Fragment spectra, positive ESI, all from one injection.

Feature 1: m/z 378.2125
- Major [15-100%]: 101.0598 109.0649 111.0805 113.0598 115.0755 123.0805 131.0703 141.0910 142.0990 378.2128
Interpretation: Tentative composition C17H32NO8+. Confidence 0.58. It comes off at 6.9 min.
Peak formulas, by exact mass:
101.0598 C5H9O2+
109.0649 C7H9O+
111.0805 C7H11O+
113.0598 C6H9O2+
115.0755 C6H11O2+
123.0805 C8H11O+
131.0703 C6H11O3+
141.0910 C8H13O2+
378.2128 C17H32NO8+ (precursor)

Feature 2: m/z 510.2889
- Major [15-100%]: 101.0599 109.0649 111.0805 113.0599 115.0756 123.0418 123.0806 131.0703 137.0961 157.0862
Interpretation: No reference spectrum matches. Tentative formulas, best first: C27H44NO6S+ (92% of fragment height). If C27H44NO6S+: main product ions: 157.0862 C8H13O3+, 137.0961 C9H13O+, 131.0703 C6H11O3+, 123.0806 C8H11O+, 115.0756 C6H11O2+, 113.0599 C6H9O2+, 111.0805 C7H11O+, 109.0649 C7H9O+, 101.0599 C5H9O2+. It comes off at 6.9 min.

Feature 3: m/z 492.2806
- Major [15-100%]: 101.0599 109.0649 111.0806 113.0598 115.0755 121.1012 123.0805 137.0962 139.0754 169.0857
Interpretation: Ion C23H42NO10+, likely [M+NH4]+ of C23H38O10; structure open. Confidence 0.86. It comes off at 6.9 min.
Peak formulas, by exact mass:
101.0599 C5H9O2+
109.0649 C7H9O+
111.0806 C7H11O+
113.0598 C6H9O2+
115.0755 C6H11O2+
121.1012 C9H13+
123.0805 C8H11O+
137.0962 C9H13O+
139.0754 C8H11O2+
169.0857 C9H13O3+

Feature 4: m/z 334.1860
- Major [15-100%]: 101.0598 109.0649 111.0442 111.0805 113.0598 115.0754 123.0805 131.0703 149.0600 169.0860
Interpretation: Ion C15H28NO7+, likely [M+NH4]+ of C15H24O7; structure open. Confidence 0.88. It comes off at 6.9 min.
Peak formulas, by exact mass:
101.0598 C5H9O2+
109.0649 C7H9O+
111.0442 C6H7O2+
111.0805 C7H11O+
113.0598 C6H9O2+
115.0754 C6H11O2+
123.0805 C8H11O+
131.0703 C6H11O3+
149.0600 C9H9O2+
169.0860 C9H13O3+

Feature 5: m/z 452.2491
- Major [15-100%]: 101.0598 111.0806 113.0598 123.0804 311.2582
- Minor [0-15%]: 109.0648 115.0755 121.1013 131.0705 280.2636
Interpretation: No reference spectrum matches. Tentative formulas, best first: C20H38NO10+ (93% of fragment height). The first would be C20H34O10 as [M+NH4]+. If C20H38NO10+: assigned ions: 311.2582 C19H35O3+, 131.0705 C6H11O3+, 123.0804 C8H11O+, 121.1013 C9H13+, 115.0755 C6H11O2+, 113.0598 C6H9O2+, 111.0806 C7H11O+, 109.0648 C7H9O+, 101.0598 C5H9O2+. It comes off at 6.9 min.

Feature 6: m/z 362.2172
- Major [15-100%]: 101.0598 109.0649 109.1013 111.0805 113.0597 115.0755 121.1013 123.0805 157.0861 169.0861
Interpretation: Ion C17H32NO7+, likely [M+NH4]+ of C17H28O7; structure open. Confidence 0.76. It comes off at 6.9 min.
Peak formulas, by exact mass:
101.0598 C5H9O2+
109.0649 C7H9O+
109.1013 C8H13+
111.0805 C7H11O+
113.0597 C6H9O2+
115.0755 C6H11O2+
121.1013 C9H13+
123.0805 C8H11O+
157.0861 C8H13O3+
169.0861 C9H13O3+

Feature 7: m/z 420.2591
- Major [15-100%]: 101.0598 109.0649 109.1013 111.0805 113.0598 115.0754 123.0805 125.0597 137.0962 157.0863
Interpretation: Ion C20H38NO8+, likely [M+NH4]+ of C20H34O8; structure open. Confidence 0.89. It comes off at 6.9 min.
Peak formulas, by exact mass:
101.0598 C5H9O2+
109.0649 C7H9O+
109.1013 C8H13+
111.0805 C7H11O+
113.0598 C6H9O2+
115.0754 C6H11O2+
123.0805 C8H11O+
125.0597 C7H9O2+
137.0962 C9H13O+
157.0863 C8H13O3+

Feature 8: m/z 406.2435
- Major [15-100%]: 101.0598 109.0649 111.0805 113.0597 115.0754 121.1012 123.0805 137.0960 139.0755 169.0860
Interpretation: Ion C19H36NO8+, likely [M+NH4]+ of C19H32O8; structure open. Confidence 0.90. It comes off at 7.0 min.
Peak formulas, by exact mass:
101.0598 C5H9O2+
109.0649 C7H9O+
111.0805 C7H11O+
113.0597 C6H9O2+
115.0754 C6H11O2+
121.1012 C9H13+
123.0805 C8H11O+
137.0960 C9H13O+
139.0755 C8H11O2+
169.0860 C9H13O3+

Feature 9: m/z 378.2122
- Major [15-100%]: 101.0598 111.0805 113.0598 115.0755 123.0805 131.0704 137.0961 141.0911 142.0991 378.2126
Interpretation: Tentative composition C17H32NO8+. Confidence 0.58. It comes off at 7.0 min.
Peak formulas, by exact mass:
101.0598 C5H9O2+
111.0805 C7H11O+
113.0598 C6H9O2+
115.0755 C6H11O2+
123.0805 C8H11O+
131.0704 C6H11O3+
137.0961 C9H13O+
141.0911 C8H13O2+
378.2126 C17H32NO8+ (precursor)

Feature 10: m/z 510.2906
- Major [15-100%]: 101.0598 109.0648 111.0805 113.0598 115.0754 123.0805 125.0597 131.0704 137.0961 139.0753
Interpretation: Tentative composition C23H44NO11+. Another ion of the same compound would help confirm this. Confidence 0.63. It comes off at 7.0 min.
Peak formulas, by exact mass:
101.0598 C5H9O2+
109.0648 C7H9O+
111.0805 C7H11O+
113.0598 C6H9O2+
115.0754 C6H11O2+
123.0805 C8H11O+
125.0597 C7H9O2+
131.0704 C6H11O3+
137.0961 C9H13O+
139.0753 C8H11O2+

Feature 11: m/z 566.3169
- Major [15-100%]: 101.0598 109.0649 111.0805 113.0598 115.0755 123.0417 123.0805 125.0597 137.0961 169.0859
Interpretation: Ion C26H48NO12+, likely [M+NH4]+ of C26H44O12; structure open. Confidence 0.71. It comes off at 7.0 min.
Peak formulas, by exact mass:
101.0598 C5H9O2+
109.0649 C7H9O+
111.0805 C7H11O+
113.0598 C6H9O2+
115.0755 C6H11O2+
123.0805 C8H11O+
125.0597 C7H9O2+
137.0961 C9H13O+
169.0859 C9H13O3+

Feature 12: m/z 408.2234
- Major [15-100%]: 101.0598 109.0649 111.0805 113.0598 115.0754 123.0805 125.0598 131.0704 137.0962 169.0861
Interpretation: Ion C18H34NO9+, likely [M+NH4]+ of C18H30O9; structure open. Confidence 0.76. It comes off at 7.0 min.
Peak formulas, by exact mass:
101.0598 C5H9O2+
109.0649 C7H9O+
111.0805 C7H11O+
113.0598 C6H9O2+
115.0754 C6H11O2+
123.0805 C8H11O+
125.0598 C7H9O2+
131.0704 C6H11O3+
137.0962 C9H13O+
169.0861 C9H13O3+

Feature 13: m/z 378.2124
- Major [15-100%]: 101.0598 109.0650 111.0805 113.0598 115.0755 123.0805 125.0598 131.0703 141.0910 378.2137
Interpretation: Tentative composition C17H32NO8+. Confidence 0.58. It comes off at 7.1 min.
Peak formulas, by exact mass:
101.0598 C5H9O2+
109.0650 C7H9O+
111.0805 C7H11O+
113.0598 C6H9O2+
115.0755 C6H11O2+
123.0805 C8H11O+
125.0598 C7H9O2+
131.0703 C6H11O3+
141.0910 C8H13O2+
378.2137 C17H32NO8+ (precursor)

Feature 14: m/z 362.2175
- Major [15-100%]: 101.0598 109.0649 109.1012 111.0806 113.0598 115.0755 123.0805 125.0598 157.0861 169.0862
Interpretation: Ion C17H32NO7+, likely [M+NH4]+ of C17H28O7; structure open. Confidence 0.76. It comes off at 7.1 min.
Peak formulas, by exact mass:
101.0598 C5H9O2+
109.0649 C7H9O+
109.1012 C8H13+
111.0806 C7H11O+
113.0598 C6H9O2+
115.0755 C6H11O2+
123.0805 C8H11O+
125.0598 C7H9O2+
157.0861 C8H13O3+
169.0862 C9H13O3+

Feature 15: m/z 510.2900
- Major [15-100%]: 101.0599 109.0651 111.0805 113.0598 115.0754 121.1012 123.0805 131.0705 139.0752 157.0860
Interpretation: Tentative composition C23H44NO11+. Another ion of the same compound would help confirm this. Confidence 0.63. It comes off at 7.1 min.
Peak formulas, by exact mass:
101.0599 C5H9O2+
109.0651 C7H9O+
111.0805 C7H11O+
113.0598 C6H9O2+
115.0754 C6H11O2+
121.1012 C9H13+
123.0805 C8H11O+
131.0705 C6H11O3+
139.0752 C8H11O2+
157.0860 C8H13O3+

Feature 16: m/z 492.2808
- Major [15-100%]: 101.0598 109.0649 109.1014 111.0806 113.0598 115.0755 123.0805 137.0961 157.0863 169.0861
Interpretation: Ion C23H42NO10+, likely [M+NH4]+ of C23H38O10; structure open. Confidence 0.86. It comes off at 7.1 min.
Peak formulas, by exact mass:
101.0598 C5H9O2+
109.0649 C7H9O+
109.1014 C8H13+
111.0806 C7H11O+
113.0598 C6H9O2+
115.0755 C6H11O2+
123.0805 C8H11O+
137.0961 C9H13O+
157.0863 C8H13O3+
169.0861 C9H13O3+

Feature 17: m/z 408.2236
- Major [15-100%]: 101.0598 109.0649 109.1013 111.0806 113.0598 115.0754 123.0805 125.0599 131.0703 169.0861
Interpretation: Ion C18H34NO9+, likely [M+NH4]+ of C18H30O9; structure open. Confidence 0.76. It comes off at 7.1 min.
Peak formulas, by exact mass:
101.0598 C5H9O2+
109.0649 C7H9O+
109.1013 C8H13+
111.0806 C7H11O+
113.0598 C6H9O2+
115.0754 C6H11O2+
123.0805 C8H11O+
125.0599 C7H9O2+
131.0703 C6H11O3+
169.0861 C9H13O3+

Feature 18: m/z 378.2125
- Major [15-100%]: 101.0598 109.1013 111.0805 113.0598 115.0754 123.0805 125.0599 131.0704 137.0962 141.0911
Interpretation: Tentative composition C17H32NO8+. Confidence 0.58. It comes off at 7.2 min.
Peak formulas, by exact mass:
101.0598 C5H9O2+
109.1013 C8H13+
111.0805 C7H11O+
113.0598 C6H9O2+
115.0754 C6H11O2+
123.0805 C8H11O+
125.0599 C7H9O2+
131.0704 C6H11O3+
137.0962 C9H13O+
141.0911 C8H13O2+

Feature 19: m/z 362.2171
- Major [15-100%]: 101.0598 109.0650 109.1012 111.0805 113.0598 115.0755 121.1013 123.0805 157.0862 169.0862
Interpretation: Ion C17H32NO7+, likely [M+NH4]+ of C17H28O7; structure open. Confidence 0.76. It comes off at 7.2 min.
Peak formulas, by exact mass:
101.0598 C5H9O2+
109.0650 C7H9O+
109.1012 C8H13+
111.0805 C7H11O+
113.0598 C6H9O2+
115.0755 C6H11O2+
121.1013 C9H13+
123.0805 C8H11O+
157.0862 C8H13O3+
169.0862 C9H13O3+

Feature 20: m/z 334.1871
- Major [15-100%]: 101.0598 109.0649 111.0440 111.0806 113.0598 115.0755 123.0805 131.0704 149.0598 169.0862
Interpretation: Ion C15H28NO7+, likely [M+NH4]+ of C15H24O7; structure open. Confidence 0.88. It comes off at 7.2 min.
Peak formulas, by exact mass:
101.0598 C5H9O2+
109.0649 C7H9O+
111.0440 C6H7O2+
111.0806 C7H11O+
113.0598 C6H9O2+
115.0755 C6H11O2+
123.0805 C8H11O+
131.0704 C6H11O3+
149.0598 C9H9O2+
169.0862 C9H13O3+

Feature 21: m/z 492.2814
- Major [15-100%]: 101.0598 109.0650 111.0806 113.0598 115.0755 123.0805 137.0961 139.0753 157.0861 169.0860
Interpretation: Ion C23H42NO10+, likely [M+NH4]+ of C23H38O10; structure open. Confidence 0.85. It comes off at 7.2 min.
Peak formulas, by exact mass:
101.0598 C5H9O2+
109.0650 C7H9O+
111.0806 C7H11O+
113.0598 C6H9O2+
115.0755 C6H11O2+
123.0805 C8H11O+
137.0961 C9H13O+
139.0753 C8H11O2+
157.0861 C8H13O3+
169.0860 C9H13O3+

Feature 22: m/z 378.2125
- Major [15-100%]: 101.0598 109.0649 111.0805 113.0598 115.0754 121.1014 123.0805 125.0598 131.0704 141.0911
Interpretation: Tentative composition C17H32NO8+. Confidence 0.58. It comes off at 7.2 min.
Peak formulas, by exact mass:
101.0598 C5H9O2+
109.0649 C7H9O+
111.0805 C7H11O+
113.0598 C6H9O2+
115.0754 C6H11O2+
121.1014 C9H13+
123.0805 C8H11O+
125.0598 C7H9O2+
131.0704 C6H11O3+
141.0911 C8H13O2+

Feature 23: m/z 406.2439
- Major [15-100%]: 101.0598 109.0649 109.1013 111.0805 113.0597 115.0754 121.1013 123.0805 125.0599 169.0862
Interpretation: Ion C19H36NO8+, likely [M+NH4]+ of C19H32O8; structure open. Confidence 0.88. It comes off at 7.2 min.
Peak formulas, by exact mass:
101.0598 C5H9O2+
109.0649 C7H9O+
109.1013 C8H13+
111.0805 C7H11O+
113.0597 C6H9O2+
115.0754 C6H11O2+
121.1013 C9H13+
123.0805 C8H11O+
125.0599 C7H9O2+
169.0862 C9H13O3+

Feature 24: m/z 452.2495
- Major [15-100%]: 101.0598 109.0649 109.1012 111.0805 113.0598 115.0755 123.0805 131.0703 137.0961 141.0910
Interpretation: Tentative composition C20H38NO10+. Confidence 0.55. It comes off at 7.3 min.
Peak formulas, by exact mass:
101.0598 C5H9O2+
109.0649 C7H9O+
109.1012 C8H13+
111.0805 C7H11O+
113.0598 C6H9O2+
115.0755 C6H11O2+
123.0805 C8H11O+
131.0703 C6H11O3+
137.0961 C9H13O+
141.0910 C8H13O2+

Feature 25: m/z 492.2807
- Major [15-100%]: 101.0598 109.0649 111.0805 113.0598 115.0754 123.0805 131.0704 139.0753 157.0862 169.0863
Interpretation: Ion C23H42NO10+, likely [M+NH4]+ of C23H38O10; structure open. Confidence 0.85. It comes off at 7.3 min.
Peak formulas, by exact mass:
101.0598 C5H9O2+
109.0649 C7H9O+
111.0805 C7H11O+
113.0598 C6H9O2+
115.0754 C6H11O2+
123.0805 C8H11O+
131.0704 C6H11O3+
139.0753 C8H11O2+
157.0862 C8H13O3+
169.0863 C9H13O3+

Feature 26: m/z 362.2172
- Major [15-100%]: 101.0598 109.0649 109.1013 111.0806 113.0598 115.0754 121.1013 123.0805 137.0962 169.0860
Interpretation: Ion C17H32NO7+, likely [M+NH4]+ of C17H28O7; structure open. Confidence 0.76. It comes off at 7.3 min.
Peak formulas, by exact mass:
101.0598 C5H9O2+
109.0649 C7H9O+
109.1013 C8H13+
111.0806 C7H11O+
113.0598 C6H9O2+
115.0754 C6H11O2+
121.1013 C9H13+
123.0805 C8H11O+
137.0962 C9H13O+
169.0860 C9H13O3+

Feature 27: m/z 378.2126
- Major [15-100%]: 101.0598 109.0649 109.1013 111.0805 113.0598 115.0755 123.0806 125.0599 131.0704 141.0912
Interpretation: Tentative composition C17H32NO8+. Confidence 0.58. It comes off at 7.3 min.
Peak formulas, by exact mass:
101.0598 C5H9O2+
109.0649 C7H9O+
109.1013 C8H13+
111.0805 C7H11O+
113.0598 C6H9O2+
115.0755 C6H11O2+
123.0806 C8H11O+
125.0599 C7H9O2+
131.0704 C6H11O3+
141.0912 C8H13O2+

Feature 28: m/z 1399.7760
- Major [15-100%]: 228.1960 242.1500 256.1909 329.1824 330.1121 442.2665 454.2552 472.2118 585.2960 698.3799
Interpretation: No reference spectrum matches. No formula scored well. It comes off at 7.3 min.

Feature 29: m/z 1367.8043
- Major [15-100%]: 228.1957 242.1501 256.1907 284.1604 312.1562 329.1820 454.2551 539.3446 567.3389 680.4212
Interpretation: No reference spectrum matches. No formula scored well. It comes off at 7.4 min.

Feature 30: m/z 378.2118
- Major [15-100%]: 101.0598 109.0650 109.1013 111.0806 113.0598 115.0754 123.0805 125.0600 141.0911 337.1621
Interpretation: Tentative composition C17H32NO8+. Confidence 0.58. It comes off at 7.4 min.
Peak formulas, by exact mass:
101.0598 C5H9O2+
109.0650 C7H9O+
109.1013 C8H13+
111.0806 C7H11O+
113.0598 C6H9O2+
115.0754 C6H11O2+
123.0805 C8H11O+
125.0600 C7H9O2+
141.0911 C8H13O2+

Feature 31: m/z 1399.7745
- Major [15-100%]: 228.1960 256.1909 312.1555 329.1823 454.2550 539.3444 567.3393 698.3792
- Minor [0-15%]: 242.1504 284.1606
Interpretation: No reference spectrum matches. No formula scored well. It comes off at 7.5 min.

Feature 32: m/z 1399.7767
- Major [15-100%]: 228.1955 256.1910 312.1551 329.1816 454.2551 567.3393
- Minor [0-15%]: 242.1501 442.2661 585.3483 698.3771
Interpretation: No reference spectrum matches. No formula scored well. It comes off at 7.5 min.

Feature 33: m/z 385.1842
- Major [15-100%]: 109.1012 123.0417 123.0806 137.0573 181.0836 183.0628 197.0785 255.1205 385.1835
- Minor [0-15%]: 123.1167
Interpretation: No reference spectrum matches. Tentative formulas, best first: C17H30NaO8+ (97% of fragment height). Low-mass fragments fit 123.1167 C9H15+, 123.0806 C8H11O+, 109.1012 C8H13+. It comes off at 8.2 min.

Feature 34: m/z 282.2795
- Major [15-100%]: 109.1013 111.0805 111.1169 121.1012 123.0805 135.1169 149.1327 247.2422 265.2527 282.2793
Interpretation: A weak lead: FA 18:1 amide, C18H35NO, [M+H]+. Confidence 0.51. It comes off at 8.2 min.
Peak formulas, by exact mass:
109.1013 C8H13+
111.0805 C7H11O+
111.1169 C8H15+
121.1012 C9H13+
123.0805 C8H11O+
135.1169 C10H15+
149.1327 C11H17+
247.2422 C18H31+
265.2527 C18H33O+
282.2793 C18H36NO+ (precursor)

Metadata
Source: Pseudomonas sp. OV286
Acquired on: Q Exactive
Medium: R2A
Method: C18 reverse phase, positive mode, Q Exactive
Strain: Pseudomonas sp. OV286
Material: culture supernatant
Extract: methanol-water (1:1)
Project: Populus trees 153 microbial isolates
Tags: Populus tree, Plant-microbiome
MassIVE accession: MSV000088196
